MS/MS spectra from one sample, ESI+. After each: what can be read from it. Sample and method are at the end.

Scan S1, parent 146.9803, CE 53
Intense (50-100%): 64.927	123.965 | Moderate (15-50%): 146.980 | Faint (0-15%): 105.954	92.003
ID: Reads as inorganic or metal-containing ion. (p = 0.80). tR 1423 s.

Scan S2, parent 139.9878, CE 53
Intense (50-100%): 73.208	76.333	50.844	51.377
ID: Reads as inorganic or metal-containing ion. This scan alone may not settle the call. (p = 0.78). tR 1423 s.

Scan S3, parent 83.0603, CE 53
Intense (50-100%): 56.050 [C3H6N+]	58.166
ID: Ion C4H7N2+, likely [M+H]+ of C4H6N2; structure open. This scan alone may not settle the call. (p = 0.86). tR 1426 s.
Ranked candidates for C4H6N2 [M+H]+: Fomepizole, Cc1cn[nH]c1 31%; 4-methylimidazole, Cc1cnc[nH]1 5%; N-methylpyrazole, Cn1cccn1 3%; 5-methyl-1H-pyrazole, Cc1ccn[nH]1 3%; 1-Methylimidazole, Cn1ccnc1 3%; none of these 55%

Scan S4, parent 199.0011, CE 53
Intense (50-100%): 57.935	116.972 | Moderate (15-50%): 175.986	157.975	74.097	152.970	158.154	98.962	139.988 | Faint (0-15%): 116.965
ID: Reads as inorganic or metal-containing ion. (p = 0.80). tR 1426 s.

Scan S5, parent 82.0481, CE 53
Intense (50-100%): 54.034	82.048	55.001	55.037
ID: The ion is C4H5N2+. The selected precursor is its M+1 isotope peak. tR 1426 s.

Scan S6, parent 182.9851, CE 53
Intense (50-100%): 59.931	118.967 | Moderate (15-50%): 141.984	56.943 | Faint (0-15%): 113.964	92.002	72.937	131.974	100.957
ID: Reads as inorganic or metal-containing ion. (p = 0.80). tR 1429 s.

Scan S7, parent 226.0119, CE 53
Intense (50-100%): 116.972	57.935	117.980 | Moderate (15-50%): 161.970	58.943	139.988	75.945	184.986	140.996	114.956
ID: Reads as inorganic or metal-containing ion. (p = 0.80). tR 1429 s.

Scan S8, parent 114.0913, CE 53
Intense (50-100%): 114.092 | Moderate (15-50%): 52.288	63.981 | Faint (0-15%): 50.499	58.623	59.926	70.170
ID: Ion formula probably C6H12NO+. This scan alone may not settle the call. tR 1429 s.

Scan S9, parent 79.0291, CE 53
Intense (50-100%): 52.019 [C3H2N+] | Moderate (15-50%): 63.998 | Faint (0-15%): 79.029 [C4H3N2+ precursor]	73.323	58.751	76.712	59.320
ID: Ion C4H3N2+, likely [M+H]+ of C4H2N2; structure open. (p = 0.93). tR 1432 s.
Ranked candidates for C4H2N2 [M+H]+: fumaronitrile, N#CC=CC#N 37%; none of these 63%

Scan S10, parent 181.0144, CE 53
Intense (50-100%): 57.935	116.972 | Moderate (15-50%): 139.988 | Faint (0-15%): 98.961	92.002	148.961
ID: Reads as inorganic or metal-containing ion. (p = 0.80). tR 1432 s.

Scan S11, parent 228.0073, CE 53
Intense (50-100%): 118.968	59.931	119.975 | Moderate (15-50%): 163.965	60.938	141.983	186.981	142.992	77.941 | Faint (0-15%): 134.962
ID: Reads as inorganic or metal-containing ion. (p = 0.80). tR 1432 s.

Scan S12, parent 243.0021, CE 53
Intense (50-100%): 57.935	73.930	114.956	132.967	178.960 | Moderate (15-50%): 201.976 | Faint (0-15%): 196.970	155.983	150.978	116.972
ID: Reads as inorganic or metal-containing ion. (p = 0.80). tR 1432 s.

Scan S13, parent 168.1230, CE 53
Intense (50-100%): 89.060 [C4H9O2+]	151.097 [C6H15O4+] | Moderate (15-50%): 92.002	69.070 [C5H9+]
ID: Tentatively Triethylene glycol, OCCOCCOCCO or a related isomer (C6H14O4, [M+NH4]+). Likely class: Organooxygen compounds. (p = 0.50). tR 1433 s.
Ranked candidates for C6H14O4 [M+NH4]+: Triethylene glycol, OCCOCCOCCO 43%; none of these 57%

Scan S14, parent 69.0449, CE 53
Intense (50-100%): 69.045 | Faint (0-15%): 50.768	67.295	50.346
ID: The ion is C3H5N2+. Possibly formed in the source. tR 1433 s.

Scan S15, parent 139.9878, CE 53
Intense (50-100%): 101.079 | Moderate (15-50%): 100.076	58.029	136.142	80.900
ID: Unassigned. tR 1435 s.

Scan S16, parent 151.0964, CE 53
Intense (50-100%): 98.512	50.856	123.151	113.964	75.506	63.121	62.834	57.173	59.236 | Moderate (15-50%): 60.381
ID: The ion is C6H15O4+. This scan alone may not settle the call. Some main peaks are unassigned, so the spectrum may be mixed. tR 1436 s.

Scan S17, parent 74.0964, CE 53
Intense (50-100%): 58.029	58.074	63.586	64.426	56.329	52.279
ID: Ion formula probably C4H12N+. Some main peaks are unassigned, so the spectrum may be mixed. tR 1436 s.

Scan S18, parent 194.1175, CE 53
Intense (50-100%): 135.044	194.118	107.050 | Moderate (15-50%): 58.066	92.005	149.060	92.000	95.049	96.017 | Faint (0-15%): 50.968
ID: Mass differences fit C2H7N to 149.060, C3H9N to 135.044. tR 1436 s.

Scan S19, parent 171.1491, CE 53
Intense (50-100%): 72.045 [C3H6NO+]	171.149 [C9H19N2O+ precursor]	89.071 [C3H9N2O+] | Moderate (15-50%): 55.055 [C4H7+]	83.086 [C6H11+]	130.159 | Faint (0-15%): 87.899	142.842
ID: Ion C9H19N2O+, likely [M+H]+ of C9H18N2O; structure open. (p = 0.87). tR 1438 s.
Ranked candidates for C9H18N2O [M+H]+: 3-Cyclohexyl-1,1-dimethylurea, CN(C)C(=O)NC1CCCCC1 27%; none of these 73%

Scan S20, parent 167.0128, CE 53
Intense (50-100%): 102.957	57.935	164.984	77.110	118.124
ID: Reads as inorganic or metal-containing ion. (p = 0.65). tR 1439 s.

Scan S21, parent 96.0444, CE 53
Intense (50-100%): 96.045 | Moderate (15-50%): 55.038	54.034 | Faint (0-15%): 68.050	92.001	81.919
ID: The ion is C5H6NO+. The spectrum may be mixed. tR 1439 s.

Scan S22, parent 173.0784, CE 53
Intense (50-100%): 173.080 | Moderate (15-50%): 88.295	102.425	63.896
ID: Ion formula probably C6H14NaO4+. This ion alone may not settle the call. Some main peaks are unassigned, so the spectrum may be mixed. tR 1439 s.

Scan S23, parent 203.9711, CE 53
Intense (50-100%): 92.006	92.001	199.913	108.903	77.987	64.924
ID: Reads as inorganic or metal-containing ion. (p = 0.65). tR 1439 s.

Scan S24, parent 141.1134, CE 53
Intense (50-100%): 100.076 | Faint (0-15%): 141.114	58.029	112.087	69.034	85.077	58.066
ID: The ion is C6H13N4+. tR 1441 s.

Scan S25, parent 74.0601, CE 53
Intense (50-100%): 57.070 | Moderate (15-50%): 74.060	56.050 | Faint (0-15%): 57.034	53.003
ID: Ion C3H8NO+, likely [M+H]+ of C3H7NO; structure open. The spectrum may be mixed. tR 1442 s.

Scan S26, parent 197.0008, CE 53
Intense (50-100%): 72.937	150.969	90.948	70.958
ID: Reads as inorganic or metal-containing ion. (p = 0.80). tR 1442 s.

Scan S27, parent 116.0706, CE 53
Intense (50-100%): 88.039 [C3H6NO2+]	71.013 [C3H3O2+] | Moderate (15-50%): 116.071 [C5H10NO2+ precursor]	75.100	58.065 [C3H8N+] | Faint (0-15%): 85.009	56.971	60.017
ID: Ion C5H10NO2+, likely [M+H]+ of C5H9NO2; structure open. (p = 0.89). tR 1442 s.
Ranked candidates for C5H9NO2 [M+H]+: 3-ethoxyprop-2-enamide, CCOC=CC(N)=O 11%; none of these 89%

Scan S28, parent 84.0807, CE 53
Intense (50-100%): 84.081 [C5H10N+ precursor] | Moderate (15-50%): 56.050 [C3H6N+]	56.080
ID: Ion C5H10N+, likely [M+H]+ of C5H9N; structure open. This scan alone may not settle the call. (p = 0.82) The spectrum may be mixed. tR 1442 s.

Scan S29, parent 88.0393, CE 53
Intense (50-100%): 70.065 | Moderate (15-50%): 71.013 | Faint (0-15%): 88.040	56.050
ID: The ion is C3H6NO2+. The spectrum may be mixed. tR 1442 s.

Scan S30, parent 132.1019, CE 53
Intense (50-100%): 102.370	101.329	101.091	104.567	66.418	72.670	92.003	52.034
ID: Ion formula probably C6H14NO2+. Some main peaks are unassigned, so the spectrum may be mixed. tR 1442 s.

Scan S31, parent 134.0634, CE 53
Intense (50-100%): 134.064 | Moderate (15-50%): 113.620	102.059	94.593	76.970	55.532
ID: The ion is C5H12NOS+. This scan alone may not settle the call. Some main peaks are unassigned, so the spectrum may be mixed. tR 1442 s.

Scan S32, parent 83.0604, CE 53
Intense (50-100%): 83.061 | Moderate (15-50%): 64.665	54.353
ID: The ion is C4H7N2+. This scan alone may not settle the call. tR 1445 s.

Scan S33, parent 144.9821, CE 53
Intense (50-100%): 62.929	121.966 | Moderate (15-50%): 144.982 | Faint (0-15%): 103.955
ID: Reads as inorganic or metal-containing ion. (p = 0.80). tR 1445 s.

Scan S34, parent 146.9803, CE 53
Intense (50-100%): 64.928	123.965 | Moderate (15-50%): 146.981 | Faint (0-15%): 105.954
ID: Reads as inorganic or metal-containing ion. (p = 0.80). tR 1445 s.

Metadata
MS platform: Thermo Q Exactive Orbitrap
Sample metadata: run type: blank
Title: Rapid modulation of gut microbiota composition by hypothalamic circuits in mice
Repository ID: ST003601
